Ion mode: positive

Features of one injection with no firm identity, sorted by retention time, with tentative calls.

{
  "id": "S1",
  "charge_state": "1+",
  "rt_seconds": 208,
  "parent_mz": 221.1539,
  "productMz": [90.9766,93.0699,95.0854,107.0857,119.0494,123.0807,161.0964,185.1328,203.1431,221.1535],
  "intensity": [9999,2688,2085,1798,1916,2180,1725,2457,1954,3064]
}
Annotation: Ion formula C14H21O2+; adduct and structure open. Estimated probability 0.99.
Peak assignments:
- 221.1535 C14H21O2+ (precursor)
- 203.1431 C14H19O+ (loss of H2O)
- 185.1328 C14H17+ (loss of 2 H2O)
- 161.0964 C11H13O+ (loss of C3H8O)
- 123.0807 C8H11O+ (loss of C6H10O)
- 119.0494 C8H7O+ (loss of C6H14O)
- 107.0857 C8H11+ (loss of C6H10O2)
- 95.0854 C7H11+ (loss of C7H10O2)
- 93.0699 C7H9+ (loss of C7H12O2)

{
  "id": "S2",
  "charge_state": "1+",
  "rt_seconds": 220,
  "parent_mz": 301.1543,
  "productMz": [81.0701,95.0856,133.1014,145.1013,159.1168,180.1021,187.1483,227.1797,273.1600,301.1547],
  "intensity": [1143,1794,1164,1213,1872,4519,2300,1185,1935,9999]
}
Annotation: Precursor loses CO to 273.1600. Formula candidates: C17H21N2O3+ (95% of fragment height). If right, neutral C17H20N2O3, [M+H]+. Assuming C17H21N2O3+: peaks explained: 273.1600 C16H21N2O2+, 187.1483 C14H19+, 180.1021 C10H14NO2+, 159.1168 C12H15+, 145.1013 C11H13+, 133.1014 C10H13+, 95.0856 C7H11+, 81.0701 C6H9+.

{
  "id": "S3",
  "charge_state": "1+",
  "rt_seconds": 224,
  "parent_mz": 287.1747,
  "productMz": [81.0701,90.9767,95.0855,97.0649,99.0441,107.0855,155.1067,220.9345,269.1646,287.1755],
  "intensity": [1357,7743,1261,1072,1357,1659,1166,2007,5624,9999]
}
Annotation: Precursor loses H2O to 269.1646. By mass alone: 155.1067 C9H15O2+, 107.0855 C8H11+, 99.0441 C5H7O2+, 97.0649 C6H9O+, 95.0855 C7H11+, 81.0701 C6H9+.

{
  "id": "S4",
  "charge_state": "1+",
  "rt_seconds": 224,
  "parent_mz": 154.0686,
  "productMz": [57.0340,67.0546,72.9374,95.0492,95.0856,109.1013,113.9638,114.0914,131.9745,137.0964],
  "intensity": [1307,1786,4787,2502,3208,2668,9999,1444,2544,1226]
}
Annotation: By mass alone: 95.0856 C7H11+, 67.0546 C5H7+.

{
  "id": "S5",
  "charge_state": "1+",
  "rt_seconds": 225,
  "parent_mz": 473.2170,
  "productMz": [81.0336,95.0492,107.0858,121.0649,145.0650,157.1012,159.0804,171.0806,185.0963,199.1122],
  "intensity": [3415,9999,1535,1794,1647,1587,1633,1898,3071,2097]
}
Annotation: C26H33O8+; most likely C26H32O8 as [M+H]+. No structure assigned. Estimated probability 0.86.
Peak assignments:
- 199.1122 C14H15O+
- 185.0963 C13H13O+
- 171.0806 C12H11O+
- 159.0804 C11H11O+
- 157.1012 C12H13+
- 145.0650 C10H9O+
- 121.0649 C8H9O+
- 107.0858 C8H11+
- 95.0492 C6H7O+
- 81.0336 C5H5O+
Chance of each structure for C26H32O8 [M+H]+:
- deoxylimonoic acid, CC1=C2CC(=O)OC(c3ccoc3)C2(C)CCC1C12COC(=O)CC1OC(C)(C)C2CC(=O)O (0.26)
- C=C1C2CCC3(C)C(c4ccoc4)OC(=O)CC13OC1CC(=O)OC(C)(C)C(C(=O)OC)C12C (0.06)
- CC1(C)OC2CC(=O)OCC23C1CC(=O)C1(C)C3CCC2(C)C(c3ccoc3)OC(=O)CC21O (0.04)
- C=C1C2CCC3(C)C(c4ccoc4)OC(=O)CC13OC1CC(=O)C(C)(C)C(C(O)C(=O)O)C12C (0.04)
- none of these (0.60)

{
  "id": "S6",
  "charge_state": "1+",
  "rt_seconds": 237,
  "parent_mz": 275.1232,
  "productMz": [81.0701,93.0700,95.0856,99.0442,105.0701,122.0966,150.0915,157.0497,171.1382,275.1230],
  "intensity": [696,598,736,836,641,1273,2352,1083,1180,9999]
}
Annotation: By mass alone: 157.0497 C7H9O4+, 150.0915 C9H12NO+, 122.0966 C8H12N+, 105.0701 C8H9+, 99.0442 C5H7O2+, 95.0856 C7H11+, 93.0700 C7H9+, 81.0701 C6H9+. Formula candidates: C11H19N2O6+ (88% of fragment height).

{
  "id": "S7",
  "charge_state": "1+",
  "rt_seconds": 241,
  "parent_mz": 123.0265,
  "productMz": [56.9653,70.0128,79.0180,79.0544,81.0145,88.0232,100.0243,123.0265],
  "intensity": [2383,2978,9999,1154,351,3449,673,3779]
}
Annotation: Not annotated.

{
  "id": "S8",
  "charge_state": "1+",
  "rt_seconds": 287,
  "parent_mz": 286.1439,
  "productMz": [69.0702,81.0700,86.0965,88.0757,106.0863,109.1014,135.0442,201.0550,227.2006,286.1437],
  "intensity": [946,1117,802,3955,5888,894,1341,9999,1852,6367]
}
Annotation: Likely Piperine, O=C(C=CC=Cc1ccc2c(c1)OCO2)N1CCCCC1 (C17H19NO3, [M+H]+). Class: Benzodioxoles. Estimated probability 0.75.
Peak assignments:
- 286.1437 C17H20NO3+ (precursor)
- 201.0550 C12H9O3+ from *C(=O)C=CC=Cc1ccc2c(c1)OCO2
- 135.0442 C8H7O2+ (loss of C9H13NO)
- 109.1014 C8H13+ (loss of C9H7NO3)
- 106.0863 C4H12NO2+ (loss of C13H8O)
- 88.0757 C4H10NO+ (loss of C13H10O2)
- 86.0965 C5H12N+ from *N1CCCCC1
- 81.0700 C6H9+
- 69.0702 C5H9+
Chance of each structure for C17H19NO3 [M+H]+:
- Piperine, O=C(C=CC=Cc1ccc2c(c1)OCO2)N1CCCCC1 (0.75)
- none of these (0.25)

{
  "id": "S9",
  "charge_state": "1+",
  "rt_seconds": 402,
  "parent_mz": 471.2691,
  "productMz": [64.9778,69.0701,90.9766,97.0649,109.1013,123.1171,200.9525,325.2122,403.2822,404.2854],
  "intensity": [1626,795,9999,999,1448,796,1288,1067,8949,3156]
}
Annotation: Precursor loses C6H10O4 to 325.2122. By mass alone: 123.1171 C9H15+, 109.1013 C8H13+, 97.0649 C6H9O+, 69.0701 C5H9+.

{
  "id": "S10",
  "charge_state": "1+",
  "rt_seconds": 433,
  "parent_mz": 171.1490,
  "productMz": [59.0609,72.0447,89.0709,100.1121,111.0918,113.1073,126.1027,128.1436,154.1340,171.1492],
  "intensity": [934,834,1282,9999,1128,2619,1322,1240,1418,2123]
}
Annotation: C9H19N2O+; most likely C9H18N2O as [M+H]+. No structure assigned. Estimated probability 0.86.
Peak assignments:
- 171.1492 C9H19N2O+ (precursor)
- 128.1436 C8H18N+ (loss of HNCO)
- 113.1073 C6H13N2+ (loss of C3H6O)
- 111.0918 C6H11N2+ (loss of C3H8O)
- 100.1121 C6H14N+ (loss of C3H5NO)
- 89.0709 C3H9N2O+ (loss of C6H10)
- 72.0447 C3H6NO+ (loss of C6H13N)
- 59.0609 C2H7N2+ (loss of C7H12O)

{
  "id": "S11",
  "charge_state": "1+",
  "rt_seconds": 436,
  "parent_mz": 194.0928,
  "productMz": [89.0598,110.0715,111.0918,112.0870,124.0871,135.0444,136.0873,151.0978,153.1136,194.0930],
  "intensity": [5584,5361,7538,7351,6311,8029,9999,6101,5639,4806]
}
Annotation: Best ion formula, uncertain: C9H12N3O2+. Estimated probability 0.69.
Peak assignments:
- 194.0930 C9H12N3O2+ (precursor)
- 136.0873 C7H10N3+ (loss of C2H2O2)
- 135.0444 C8H7O2+ (loss of CH5N3)
- 124.0871 C6H10N3+ (loss of C3H2O2)
- 112.0870 C5H10N3+ (loss of C4H2O2)
- 111.0918 C6H11N2+ (loss of C3HNO2)
- 110.0715 C5H8N3+ (loss of C4H4O2)
